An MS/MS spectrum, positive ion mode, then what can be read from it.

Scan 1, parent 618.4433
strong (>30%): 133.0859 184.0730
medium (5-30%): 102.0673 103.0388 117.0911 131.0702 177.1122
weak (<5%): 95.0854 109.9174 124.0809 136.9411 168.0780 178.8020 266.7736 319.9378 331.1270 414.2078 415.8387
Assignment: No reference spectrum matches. No formula scored well. Fragments with one fitting formula: 133.0859 C6H13O3+, 131.0702 C6H11O3+, 117.0911 C6H13O2+, 103.0388 C4H7O3+. Often a marker: 133.0859 (polyethylene glycol unit); isomers are possible. Retention 484 s.

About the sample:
Organism or sample type: Papio anubis
MS platform: LTQ Orbitrap Velos (Thermo Scientific)
Sample metadata: material: fetal cardiac tissue
Title: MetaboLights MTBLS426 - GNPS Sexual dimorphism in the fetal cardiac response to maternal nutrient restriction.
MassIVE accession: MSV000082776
